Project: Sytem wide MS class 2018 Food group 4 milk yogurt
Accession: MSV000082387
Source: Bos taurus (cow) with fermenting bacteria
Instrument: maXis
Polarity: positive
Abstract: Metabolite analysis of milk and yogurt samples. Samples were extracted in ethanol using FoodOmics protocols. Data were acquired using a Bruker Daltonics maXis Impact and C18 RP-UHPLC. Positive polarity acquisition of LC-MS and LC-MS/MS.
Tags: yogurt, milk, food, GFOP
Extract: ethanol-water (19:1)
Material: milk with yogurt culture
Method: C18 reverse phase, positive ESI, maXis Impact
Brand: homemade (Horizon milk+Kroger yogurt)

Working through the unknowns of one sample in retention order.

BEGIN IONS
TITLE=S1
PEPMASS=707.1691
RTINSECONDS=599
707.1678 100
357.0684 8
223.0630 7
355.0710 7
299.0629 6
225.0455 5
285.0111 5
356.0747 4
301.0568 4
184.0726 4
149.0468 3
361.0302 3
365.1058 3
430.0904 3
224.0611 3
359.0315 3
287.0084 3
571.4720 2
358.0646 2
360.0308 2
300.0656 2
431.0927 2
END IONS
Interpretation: Reads as siloxane background ion. This scan alone may not settle the call.

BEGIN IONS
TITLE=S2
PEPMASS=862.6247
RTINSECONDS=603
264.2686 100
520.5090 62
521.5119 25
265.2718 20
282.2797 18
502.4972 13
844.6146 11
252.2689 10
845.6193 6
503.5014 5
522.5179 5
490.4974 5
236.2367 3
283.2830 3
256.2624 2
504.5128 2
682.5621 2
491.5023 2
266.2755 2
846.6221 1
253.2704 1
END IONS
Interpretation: Ion formula C46H88NO13+; adduct and structure open. This scan alone may not settle the call.

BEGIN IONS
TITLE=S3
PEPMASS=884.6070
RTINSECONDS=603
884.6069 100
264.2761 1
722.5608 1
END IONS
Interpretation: Ion formula probably C46H87NNaO13+. This scan alone may not settle the call.

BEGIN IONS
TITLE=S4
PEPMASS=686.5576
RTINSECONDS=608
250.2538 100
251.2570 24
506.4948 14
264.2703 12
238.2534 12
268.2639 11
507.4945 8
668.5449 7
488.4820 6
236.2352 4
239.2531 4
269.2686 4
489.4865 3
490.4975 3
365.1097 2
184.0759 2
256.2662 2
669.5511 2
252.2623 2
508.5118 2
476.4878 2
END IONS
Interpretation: A weak lead: HexCer 33:1;O2, C39H75NO8, [M+H]+.
Fragment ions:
  238.2534 C16H32N+
  250.2538 C17H32N+
  264.2703 C18H34N+
  268.2639 C17H34NO+
  506.4948 C33H64NO2+ loss of C6H12O6
  507.4945 C37H63+ loss of C2H13NO8

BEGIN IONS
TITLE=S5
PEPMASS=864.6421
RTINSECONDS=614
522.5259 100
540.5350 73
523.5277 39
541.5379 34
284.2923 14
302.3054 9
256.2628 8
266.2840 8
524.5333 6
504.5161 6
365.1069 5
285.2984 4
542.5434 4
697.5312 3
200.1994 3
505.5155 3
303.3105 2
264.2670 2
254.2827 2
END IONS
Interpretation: A weak lead: Hex2Cer 34:0;O2, C46H89NO13, [M+H]+.

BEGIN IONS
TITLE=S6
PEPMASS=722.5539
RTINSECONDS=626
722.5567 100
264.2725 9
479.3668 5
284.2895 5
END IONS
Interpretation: Ion formula C40H77NNaO8+; adduct and structure open. Another ion of the same compound would help confirm this.

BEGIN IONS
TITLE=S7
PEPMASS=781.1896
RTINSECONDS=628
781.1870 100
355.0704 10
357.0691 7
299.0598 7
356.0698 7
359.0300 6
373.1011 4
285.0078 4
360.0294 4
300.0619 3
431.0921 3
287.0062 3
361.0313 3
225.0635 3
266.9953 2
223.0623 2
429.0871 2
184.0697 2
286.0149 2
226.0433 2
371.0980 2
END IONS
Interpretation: Reads as siloxane background ion.

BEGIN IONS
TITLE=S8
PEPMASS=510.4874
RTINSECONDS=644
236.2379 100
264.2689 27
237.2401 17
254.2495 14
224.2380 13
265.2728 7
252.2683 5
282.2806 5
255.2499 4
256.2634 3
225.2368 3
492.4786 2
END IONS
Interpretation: A weak lead: Cer 32:1;O2, C32H63NO3, [M+H]+.
Fragment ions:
  224.2380 C15H30N+
  236.2379 C16H30N+
  254.2495 C16H32NO+
  264.2689 C18H34N+
  282.2806 C18H36NO+

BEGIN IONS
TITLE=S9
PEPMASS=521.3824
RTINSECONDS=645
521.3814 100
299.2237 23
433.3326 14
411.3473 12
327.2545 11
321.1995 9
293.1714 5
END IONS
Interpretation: Ion formula probably C29H54NaO6+.
Fragment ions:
  299.2237 C17H31O4+
  327.2545 C19H35O4+ loss of C10H19NaO2
  411.3473 C23H48NaO4+ loss of C6H6O2
  433.3326 C27H45O4+ loss of C2H9NaO2
  521.3814 C29H54NaO6+ (precursor)

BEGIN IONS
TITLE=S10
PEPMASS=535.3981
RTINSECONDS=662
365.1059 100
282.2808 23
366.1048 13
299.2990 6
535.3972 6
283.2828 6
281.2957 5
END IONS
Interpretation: Ion formula C30H56NaO6+; adduct and structure open. This scan alone may not settle the call. Some main peaks are unassigned, so the spectrum may be mixed.

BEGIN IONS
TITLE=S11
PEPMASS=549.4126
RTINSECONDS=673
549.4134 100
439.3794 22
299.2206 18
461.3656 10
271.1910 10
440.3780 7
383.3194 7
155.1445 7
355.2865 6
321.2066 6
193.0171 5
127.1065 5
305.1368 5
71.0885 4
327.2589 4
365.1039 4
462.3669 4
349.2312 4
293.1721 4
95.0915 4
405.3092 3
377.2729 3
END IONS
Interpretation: Ion formula probably C31H58NaO6+.
Fragment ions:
  155.1445 C10H19O+
  271.1910 C15H27O4+
  299.2206 C15H32NaO4+
  355.2865 C21H39O4+ loss of C10H19NaO2
  439.3794 C27H51O4+ loss of C4H7NaO2
  461.3656 C29H49O4+ loss of C2H9NaO2
  549.4134 C31H58NaO6+ (precursor)

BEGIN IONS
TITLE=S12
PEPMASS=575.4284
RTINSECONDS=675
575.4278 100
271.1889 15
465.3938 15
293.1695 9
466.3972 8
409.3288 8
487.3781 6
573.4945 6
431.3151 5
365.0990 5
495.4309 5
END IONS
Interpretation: Ion formula probably C33H60NaO6+.
Fragment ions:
  271.1889 C13H28NaO4+
  431.3151 C25H44NaO4+ loss of C8H16O2
  465.3938 C27H54NaO4+ loss of C6H6O2
  487.3781 C29H52NaO4+ loss of C4H8O2
  575.4278 C33H60NaO6+ (precursor)

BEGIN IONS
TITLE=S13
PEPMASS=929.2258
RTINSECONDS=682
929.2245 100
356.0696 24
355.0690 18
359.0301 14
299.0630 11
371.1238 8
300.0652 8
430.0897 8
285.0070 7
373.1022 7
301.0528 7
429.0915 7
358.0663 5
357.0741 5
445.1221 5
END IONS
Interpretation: Reads as siloxane background ion. This scan alone may not settle the call.

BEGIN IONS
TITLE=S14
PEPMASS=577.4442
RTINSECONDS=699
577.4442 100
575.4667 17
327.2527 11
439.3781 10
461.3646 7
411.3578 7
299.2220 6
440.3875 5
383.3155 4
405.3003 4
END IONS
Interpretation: Ion formula C33H62NaO6+; adduct and structure open. Class: Glycerolipids.
Fragment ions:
  299.2220 C17H31O4+
  327.2527 C17H36NaO4+
  383.3155 C21H44NaO4+ loss of C12H18O2
  405.3003 C23H42NaO4+ loss of C10H20O2
  439.3781 C25H52NaO4+ loss of C8H10O2
  577.4442 C33H62NaO6+ (precursor)

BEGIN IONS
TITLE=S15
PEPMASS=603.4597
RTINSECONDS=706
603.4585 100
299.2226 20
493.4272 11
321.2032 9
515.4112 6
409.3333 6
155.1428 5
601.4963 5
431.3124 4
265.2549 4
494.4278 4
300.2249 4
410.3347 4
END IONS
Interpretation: Ion formula probably C35H64NaO6+.
Fragment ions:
  155.1428 C10H19O+
  299.2226 C17H31O4+
  409.3333 C25H45O4+ loss of C10H19NaO2
  493.4272 C31H57O4+ loss of C4H7NaO2
  515.4112 C33H55O4+ loss of C2H9NaO2
  603.4585 C35H64NaO6+ (precursor)
